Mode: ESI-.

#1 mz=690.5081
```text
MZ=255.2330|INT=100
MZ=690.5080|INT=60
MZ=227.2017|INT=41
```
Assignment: A weak lead: PE 32:0, C37H74NO8P, [M-H]-.
Annotated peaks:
- 690.5080 C37H73NO8P- (precursor)
- 255.2330 C16H31O2-
- 227.2017 C14H27O2-

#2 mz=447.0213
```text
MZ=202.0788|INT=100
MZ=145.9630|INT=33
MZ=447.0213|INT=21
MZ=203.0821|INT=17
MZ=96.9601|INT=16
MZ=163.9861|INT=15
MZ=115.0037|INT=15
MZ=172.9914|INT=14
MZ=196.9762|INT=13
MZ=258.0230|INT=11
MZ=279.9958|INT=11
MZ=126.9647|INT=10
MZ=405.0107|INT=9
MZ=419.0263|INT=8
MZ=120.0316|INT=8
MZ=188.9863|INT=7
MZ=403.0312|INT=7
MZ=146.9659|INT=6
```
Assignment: Formula: undetermined. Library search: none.

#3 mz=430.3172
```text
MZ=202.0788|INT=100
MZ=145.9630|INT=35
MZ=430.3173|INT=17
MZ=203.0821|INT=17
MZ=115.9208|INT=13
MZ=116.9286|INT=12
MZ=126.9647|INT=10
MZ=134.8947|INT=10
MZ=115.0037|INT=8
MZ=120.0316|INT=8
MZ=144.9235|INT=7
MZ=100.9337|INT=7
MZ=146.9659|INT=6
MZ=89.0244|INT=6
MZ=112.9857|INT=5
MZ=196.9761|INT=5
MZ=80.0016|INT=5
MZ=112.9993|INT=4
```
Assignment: Formula: undetermined. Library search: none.
